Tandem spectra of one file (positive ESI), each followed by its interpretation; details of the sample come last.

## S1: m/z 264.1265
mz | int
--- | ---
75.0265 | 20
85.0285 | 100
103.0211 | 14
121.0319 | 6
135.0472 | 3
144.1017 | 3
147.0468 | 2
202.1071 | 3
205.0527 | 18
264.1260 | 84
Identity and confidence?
The ion is C11H22NO4S+. Likely class: Fatty Acyls. RT = 34 s.
Structure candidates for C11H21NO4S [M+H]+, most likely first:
- CSCCC(=O)OC(CC(=O)[O-])C[N+](C)(C)C 0.30
- something else 0.70
Assigned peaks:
- 264.1260: C11H22NO4S+ (precursor)
- 205.0527: C8H13O4S+ (C3H9N lost)
- 121.0319: C4H9O2S+ (C7H13NO2 lost)
- 103.0211: C4H7OS+ (C7H15NO3 lost)
- 85.0285: C4H5O2+ (C7H17NO2S lost)
- 75.0265: C3H7S+ (C8H15NO4 lost)

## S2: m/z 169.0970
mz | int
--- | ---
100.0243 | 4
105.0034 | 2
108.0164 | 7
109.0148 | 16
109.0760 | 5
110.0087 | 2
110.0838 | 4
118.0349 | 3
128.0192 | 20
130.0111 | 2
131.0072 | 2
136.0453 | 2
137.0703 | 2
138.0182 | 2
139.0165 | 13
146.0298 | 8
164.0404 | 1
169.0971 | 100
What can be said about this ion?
Best ion formula, uncertain: C8H13N2O2+. RT = 24 s

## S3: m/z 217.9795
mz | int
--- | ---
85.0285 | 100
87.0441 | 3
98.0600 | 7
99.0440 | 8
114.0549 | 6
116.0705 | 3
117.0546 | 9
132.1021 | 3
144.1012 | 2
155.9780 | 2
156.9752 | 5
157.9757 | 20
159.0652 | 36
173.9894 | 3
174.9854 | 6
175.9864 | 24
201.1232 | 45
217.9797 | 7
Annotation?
Reads as inorganic or metal-containing ion. A better scan would help confirm this. RT = 21 s

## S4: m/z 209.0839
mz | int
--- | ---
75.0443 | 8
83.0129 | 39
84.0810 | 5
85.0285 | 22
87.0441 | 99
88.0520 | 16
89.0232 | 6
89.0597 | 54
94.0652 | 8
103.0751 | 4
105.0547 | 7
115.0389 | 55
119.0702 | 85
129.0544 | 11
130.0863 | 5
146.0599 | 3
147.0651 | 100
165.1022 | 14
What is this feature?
Candidate ion formulas, none certain: C8H17O4S+ (score 0.65, explains 83%). Top candidate: [M+H]+ of C8H16O4S. Assuming C8H17O4S+: fragment formulas: 147.0651 C6H11O4+, 129.0544 C6H9O3+, 119.0702 C5H11O3+, 115.0389 C5H7O3+, 105.0547 C4H9O3+, 89.0597 C4H9O2+, 89.0232 C3H5O3+, 87.0441 C4H7O2+, 85.0285 C4H5O2+, 83.0129 C4H3O2+, 75.0443 C3H7O2+. RT = 27 s

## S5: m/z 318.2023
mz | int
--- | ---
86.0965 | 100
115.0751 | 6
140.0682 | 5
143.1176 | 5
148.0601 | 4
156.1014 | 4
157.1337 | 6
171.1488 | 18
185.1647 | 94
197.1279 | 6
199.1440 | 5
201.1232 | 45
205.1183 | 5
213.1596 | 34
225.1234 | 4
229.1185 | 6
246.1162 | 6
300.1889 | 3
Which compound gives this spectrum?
[M+H]+ of C14H27N3O5; a weak lead is Ile-Ser-Val, CCC(C)C(N)C(=O)NC(CO)C(=O)NC(C(=O)O)C(C)C or something close to it. RT = 33 s.
Assigned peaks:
- 229.1185: C10H17N2O4+ (C4H11NO lost)
- 225.1234: C11H17N2O3+ (C3H11NO2 lost)
- 213.1596: C11H21N2O2+ (C3H7NO3 lost)
- 205.1183: C8H17N2O4+ (C6H11NO lost)
- 201.1232: C9H17N2O3+ (C5H11NO2 lost)
- 199.1440: C10H19N2O2+ (C4H9NO3 lost)
- 197.1279: C10H17N2O2+ (C4H11NO3 lost)
- 185.1647: C10H21N2O+ (C4H7NO4 lost)
- 171.1488: C9H19N2O+ (C5H9NO4 lost)
- 157.1337: C8H17N2O+ (C6H11NO4 lost)
- 156.1014: C8H14NO2+ (C6H14N2O3 lost)
- 143.1176: C7H15N2O+ (C7H13NO4 lost)
- 115.0751: C6H11O2+
- 86.0965: C5H12N+

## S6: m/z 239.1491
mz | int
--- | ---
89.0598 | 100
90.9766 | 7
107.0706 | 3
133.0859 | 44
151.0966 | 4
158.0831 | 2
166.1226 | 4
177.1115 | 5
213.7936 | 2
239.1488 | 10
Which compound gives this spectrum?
Likely pentaethylene glycol, OCCOCCOCCOCCOCCO (C10H22O6, [M+H]+). RT = 58 s.
Structure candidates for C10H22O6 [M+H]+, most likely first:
- pentaethylene glycol, OCCOCCOCCOCCOCCO 0.89
- something else 0.11
Assigned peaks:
- 239.1488: C10H23O6+ (precursor)
- 177.1115: C8H17O4+ (piece *CCOCCOCCOCCO)
- 133.0859: C6H13O3+ (piece *CCOCCOCCO)
- 89.0598: C4H9O2+ (piece *CCOCCO)

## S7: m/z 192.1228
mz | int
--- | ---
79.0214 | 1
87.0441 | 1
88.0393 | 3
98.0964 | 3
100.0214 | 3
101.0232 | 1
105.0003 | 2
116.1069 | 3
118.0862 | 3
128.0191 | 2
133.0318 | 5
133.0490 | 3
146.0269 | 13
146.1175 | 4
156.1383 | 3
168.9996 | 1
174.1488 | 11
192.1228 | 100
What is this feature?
Precursor loses CH2O2 to 146.1175, C3H9N to 133.0490. Small ions: 118.0862 C5H12NO2+, 98.0964 C6H12N+, 88.0393 C3H6NO2+, 87.0441 C4H7O2+. RT = 21 s

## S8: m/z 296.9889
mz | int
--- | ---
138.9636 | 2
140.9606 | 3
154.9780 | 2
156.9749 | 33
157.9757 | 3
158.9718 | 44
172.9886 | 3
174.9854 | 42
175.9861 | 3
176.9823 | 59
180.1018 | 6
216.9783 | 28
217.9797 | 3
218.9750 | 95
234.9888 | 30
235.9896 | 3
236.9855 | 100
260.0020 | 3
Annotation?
Reads as inorganic or metal-containing ion. RT = 20 s

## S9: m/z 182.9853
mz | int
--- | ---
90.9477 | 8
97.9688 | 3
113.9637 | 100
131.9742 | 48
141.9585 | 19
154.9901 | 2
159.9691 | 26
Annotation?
Reads as inorganic or metal-containing ion. RT = 74 s

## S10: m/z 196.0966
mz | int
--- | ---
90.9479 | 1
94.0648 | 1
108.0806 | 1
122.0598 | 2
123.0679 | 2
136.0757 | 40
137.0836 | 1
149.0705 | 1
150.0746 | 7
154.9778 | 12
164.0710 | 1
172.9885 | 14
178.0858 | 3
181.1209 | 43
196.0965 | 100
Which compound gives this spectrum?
Ion C10H14NO3+, likely [M+H]+ of C10H13NO3; structure open. RT = 25 s

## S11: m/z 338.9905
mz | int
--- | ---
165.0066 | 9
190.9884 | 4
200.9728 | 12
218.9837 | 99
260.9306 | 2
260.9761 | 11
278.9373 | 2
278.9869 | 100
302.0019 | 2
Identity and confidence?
Reads as inorganic or metal-containing ion. RT = 21 s

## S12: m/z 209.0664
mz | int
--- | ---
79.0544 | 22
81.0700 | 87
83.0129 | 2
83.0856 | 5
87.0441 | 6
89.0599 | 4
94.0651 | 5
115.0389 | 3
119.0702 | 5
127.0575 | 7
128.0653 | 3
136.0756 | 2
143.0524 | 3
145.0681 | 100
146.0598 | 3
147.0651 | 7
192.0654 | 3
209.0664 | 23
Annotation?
Best ion formula, uncertain: C8H17O2S2+. RT = 33 s.
Assigned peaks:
- 209.0664: C8H17O2S2+ (precursor)
- 145.0681: C7H13OS+ (CH4OS lost)
- 127.0575: C7H11S+ (CH6O2S lost)
- 87.0441: C4H7O2+ (C4H10S2 lost)
- 83.0856: C6H11+ (C2H6O2S2 lost)
- 81.0700: C6H9+ (C2H8O2S2 lost)
- 79.0544: C6H7+ (C2H10O2S2 lost)

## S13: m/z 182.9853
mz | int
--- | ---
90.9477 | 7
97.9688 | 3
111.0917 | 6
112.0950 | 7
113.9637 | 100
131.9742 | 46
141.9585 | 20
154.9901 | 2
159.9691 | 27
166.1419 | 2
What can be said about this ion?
Reads as inorganic or metal-containing ion. RT = 47 s

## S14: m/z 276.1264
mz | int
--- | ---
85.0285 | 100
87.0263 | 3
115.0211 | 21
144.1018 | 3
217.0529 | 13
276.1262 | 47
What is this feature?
Best ion formula, uncertain: C12H22NO4S+. RT = 37 s.
Assigned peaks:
- 276.1262: C12H22NO4S+ (precursor)
- 217.0529: C9H13O4S+ (C3H9N lost)
- 115.0211: C5H7OS+ (C7H15NO3 lost)
- 85.0285: C4H5O2+ (C8H17NO2S lost)

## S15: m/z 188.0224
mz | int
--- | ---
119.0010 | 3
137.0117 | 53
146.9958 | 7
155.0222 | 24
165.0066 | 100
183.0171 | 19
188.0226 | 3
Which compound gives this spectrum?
Probably not a sample metabolite as such: calcium adduct ion, CaC5H10NO4+. RT = 21 s

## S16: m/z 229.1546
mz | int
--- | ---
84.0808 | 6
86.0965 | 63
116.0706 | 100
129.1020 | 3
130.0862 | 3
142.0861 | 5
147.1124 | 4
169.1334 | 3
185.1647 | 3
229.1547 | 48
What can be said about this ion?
[M+H]+ of C11H20N2O3; a weak lead is H-Ile-Pro-OH, CCC(C)C(N)C(=O)N1CCCC1C(=O)O or something close to it. RT = 36 s.
Structure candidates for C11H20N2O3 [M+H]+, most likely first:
- H-Ile-Pro-OH, CCC(C)C(N)C(=O)N1CCCC1C(=O)O 0.18
- Leucylproline, CC(C)CC(N)C(=O)N1CCCC1C(=O)O 0.14
- something else 0.68
Assigned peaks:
- 229.1547: C11H21N2O3+ (precursor)
- 142.0861: C7H12NO2+ (C4H9NO lost)
- 116.0706: C5H10NO2+ (C6H11NO lost)
- 86.0965: C5H12N+ (C6H9NO3 lost)
- 84.0808: C5H10N+ (C6H11NO3 lost)

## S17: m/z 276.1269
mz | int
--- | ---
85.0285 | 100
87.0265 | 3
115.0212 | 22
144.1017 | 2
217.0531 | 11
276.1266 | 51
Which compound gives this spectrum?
Best ion formula, uncertain: C12H22NO4S+. RT = 68 s.
Assigned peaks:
- 276.1266: C12H22NO4S+ (precursor)
- 217.0531: C9H13O4S+ (C3H9N lost)
- 115.0212: C5H7OS+ (C7H15NO3 lost)
- 85.0285: C4H5O2+ (C8H17NO2S lost)

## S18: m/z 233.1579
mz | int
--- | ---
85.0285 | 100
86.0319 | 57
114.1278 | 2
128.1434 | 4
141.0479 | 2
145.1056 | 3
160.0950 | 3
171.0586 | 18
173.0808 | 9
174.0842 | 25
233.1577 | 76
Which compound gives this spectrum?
The ion is C11H22NO4+. The selected precursor is its M+1 isotope peak. RT = 35 s

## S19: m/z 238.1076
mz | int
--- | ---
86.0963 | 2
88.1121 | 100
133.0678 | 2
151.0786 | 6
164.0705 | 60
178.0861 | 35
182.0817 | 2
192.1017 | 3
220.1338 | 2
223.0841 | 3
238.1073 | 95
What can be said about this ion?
Best ion formula, uncertain: C12H16NO4+. RT = 31 s

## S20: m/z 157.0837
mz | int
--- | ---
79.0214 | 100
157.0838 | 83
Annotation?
Best ion formula, uncertain: C6H14NaO3+. This ion alone may not settle the call. Some main peaks are unassigned, so the spectrum may be mixed. RT = 40 s

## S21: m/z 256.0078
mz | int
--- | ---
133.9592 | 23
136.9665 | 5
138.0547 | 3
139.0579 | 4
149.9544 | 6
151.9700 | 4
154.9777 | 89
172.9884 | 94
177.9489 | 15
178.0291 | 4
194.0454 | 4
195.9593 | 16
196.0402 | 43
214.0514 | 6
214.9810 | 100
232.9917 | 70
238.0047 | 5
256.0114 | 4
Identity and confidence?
Reads as inorganic or metal-containing ion. A better scan would help confirm this. RT = 20 s

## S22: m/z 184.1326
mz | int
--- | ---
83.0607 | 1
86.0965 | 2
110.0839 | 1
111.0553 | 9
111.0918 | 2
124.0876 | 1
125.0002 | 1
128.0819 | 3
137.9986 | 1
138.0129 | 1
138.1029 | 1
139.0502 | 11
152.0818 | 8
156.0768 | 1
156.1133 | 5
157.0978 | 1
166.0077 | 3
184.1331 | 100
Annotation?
Best ion formula, uncertain: C10H18NO2+. A better scan would help confirm this. RT = 23 s

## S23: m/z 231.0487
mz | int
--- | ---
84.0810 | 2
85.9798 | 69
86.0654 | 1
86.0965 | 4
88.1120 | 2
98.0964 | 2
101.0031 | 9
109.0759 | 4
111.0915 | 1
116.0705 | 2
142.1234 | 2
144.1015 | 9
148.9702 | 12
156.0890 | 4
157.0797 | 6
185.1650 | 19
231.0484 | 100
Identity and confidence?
Reads as inorganic or metal-containing ion. RT = 35 s

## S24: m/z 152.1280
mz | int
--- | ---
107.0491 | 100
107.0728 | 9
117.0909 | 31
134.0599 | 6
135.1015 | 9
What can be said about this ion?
Ion C6H18NO3+, likely [M+NH4]+ of C6H14O3; structure open. RT = 36 s

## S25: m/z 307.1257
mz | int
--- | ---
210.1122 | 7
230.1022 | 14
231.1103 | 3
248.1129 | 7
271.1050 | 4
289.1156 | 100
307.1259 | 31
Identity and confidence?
Ion C13H20N2NaO5+, likely [M+Na]+ of C13H20N2O5; structure open. RT = 31 s.
Structure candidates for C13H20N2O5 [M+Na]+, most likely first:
- Palythene, CC=CNC1=C(OC)C(=NCC(=O)O)CC(O)(CO)C1 0.19
- COC1=C(NCC(=O)O)CCCCCC1=NCC(=O)O 0.05
- something else 0.76
Assigned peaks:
- 307.1259: C13H20N2NaO5+ (precursor)
- 289.1156: C13H18N2NaO4+ (H2O lost)
- 230.1022: C10H16NO5+ (C3H4NNa lost)
- 210.1122: C11H16NO3+ (C2H4NNaO2 lost)

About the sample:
Sample origin: Tunicata
Instrument: 6545 Q-TOF LC/MS
Preparation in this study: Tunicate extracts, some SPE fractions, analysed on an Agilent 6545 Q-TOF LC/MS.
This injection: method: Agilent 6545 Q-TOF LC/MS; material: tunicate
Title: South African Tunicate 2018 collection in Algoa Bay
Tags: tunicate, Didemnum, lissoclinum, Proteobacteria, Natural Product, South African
